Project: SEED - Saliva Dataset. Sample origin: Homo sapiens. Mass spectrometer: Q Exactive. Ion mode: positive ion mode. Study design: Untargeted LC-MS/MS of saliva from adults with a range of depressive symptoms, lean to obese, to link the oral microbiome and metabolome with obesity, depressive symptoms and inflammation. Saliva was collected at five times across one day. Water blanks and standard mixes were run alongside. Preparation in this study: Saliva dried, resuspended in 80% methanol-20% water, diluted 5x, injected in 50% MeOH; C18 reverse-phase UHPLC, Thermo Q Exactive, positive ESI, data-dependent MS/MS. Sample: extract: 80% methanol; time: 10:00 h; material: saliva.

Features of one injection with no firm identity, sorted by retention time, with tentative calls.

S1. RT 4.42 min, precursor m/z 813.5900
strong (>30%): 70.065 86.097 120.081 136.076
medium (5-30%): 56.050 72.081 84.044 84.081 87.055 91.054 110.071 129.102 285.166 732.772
Low-mass fragments fit 120.081 C8H10N+, 91.054 C7H7+, 87.055 C3H7N2O+, 86.097 C5H12N+, 84.081 C5H10N+, 84.044 C4H6NO+, 72.081 C4H10N+, 70.065 C4H8N+, 56.050 C3H6N+. Often a marker: 120.081 (phenylalanine immonium), 91.054 (benzyl or tropylium), 86.097 (leucine or isoleucine immonium); isomers are possible. No confident formula. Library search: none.

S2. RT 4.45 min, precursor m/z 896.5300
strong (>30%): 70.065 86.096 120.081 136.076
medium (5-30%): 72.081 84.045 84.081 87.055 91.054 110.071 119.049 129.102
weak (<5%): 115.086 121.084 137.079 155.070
Low-mass fragments fit 120.081 C8H10N+, 91.054 C7H7+, 87.055 C3H7N2O+, 86.096 C5H12N+, 84.081 C5H10N+, 84.045 C4H6NO+, 72.081 C4H10N+, 70.065 C4H8N+. Often a marker: 120.081 (phenylalanine immonium), 86.096 (leucine or isoleucine immonium), 84.081 (lysine or pipecolate immonium); isomers are possible. No confident formula. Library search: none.

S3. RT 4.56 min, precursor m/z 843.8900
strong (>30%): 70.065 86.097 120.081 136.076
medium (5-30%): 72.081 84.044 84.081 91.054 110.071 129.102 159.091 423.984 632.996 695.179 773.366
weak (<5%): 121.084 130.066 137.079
Low-mass fragments fit 159.091 C10H11N2+, 120.081 C8H10N+, 91.054 C7H7+, 86.097 C5H12N+, 84.081 C5H10N+, 84.044 C4H6NO+, 72.081 C4H10N+, 70.065 C4H8N+. Often a marker: 120.081 (phenylalanine immonium), 86.097 (leucine or isoleucine immonium), 70.065 (proline immonium); isomers are possible. No confident formula. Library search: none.

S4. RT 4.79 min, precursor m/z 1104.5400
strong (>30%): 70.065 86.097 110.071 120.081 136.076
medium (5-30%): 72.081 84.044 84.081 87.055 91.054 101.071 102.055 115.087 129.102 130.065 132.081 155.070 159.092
Low-mass fragments fit 132.081 C9H10N+, 130.065 C9H8N+, 120.081 C8H10N+, 115.087 C5H11N2O+, 102.055 C4H8NO2+, 101.071 C4H9N2O+, 91.054 C7H7+, 87.055 C3H7N2O+, 86.097 C5H12N+, 84.081 C5H10N+, 84.044 C4H6NO+, 72.081 C4H10N+, 70.065 C4H8N+. Often a marker: 130.065 (indole methylene), 120.081 (phenylalanine immonium), 86.097 (leucine or isoleucine immonium); isomers are possible. No confident formula. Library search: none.

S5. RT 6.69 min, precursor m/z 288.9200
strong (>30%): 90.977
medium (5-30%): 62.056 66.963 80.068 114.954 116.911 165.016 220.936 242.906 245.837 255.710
Likely inorganic or metal-containing ion. This scan alone may not settle the call. Estimated probability 0.70.

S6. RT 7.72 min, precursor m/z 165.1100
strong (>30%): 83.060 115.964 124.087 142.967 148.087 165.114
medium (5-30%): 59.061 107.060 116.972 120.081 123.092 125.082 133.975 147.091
Low-mass fragments fit 83.060 C4H7N2+, 59.061 C2H7N2+. No confident formula. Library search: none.

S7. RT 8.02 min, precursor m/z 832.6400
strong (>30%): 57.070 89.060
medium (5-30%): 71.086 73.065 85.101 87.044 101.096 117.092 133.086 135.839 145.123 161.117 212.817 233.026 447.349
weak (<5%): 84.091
Low-mass fragments fit 145.123 C8H17O2+, 117.092 C6H13O2+, 89.060 C4H9O2+, 87.044 C4H7O2+, 85.101 C6H13+, 73.065 C4H9O+, 71.086 C5H11+, 57.070 C4H9+. Often a marker: 89.060 (polyethylene glycol unit); isomers are possible. No confident formula. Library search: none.

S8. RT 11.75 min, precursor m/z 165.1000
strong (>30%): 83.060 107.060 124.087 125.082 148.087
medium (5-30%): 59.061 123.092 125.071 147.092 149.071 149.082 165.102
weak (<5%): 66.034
Low-mass fragments fit 125.082 C5H9N4+, 123.092 C7H11N2+, 107.060 C6H7N2+, 83.060 C4H7N2+, 59.061 C2H7N2+. No confident formula. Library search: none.
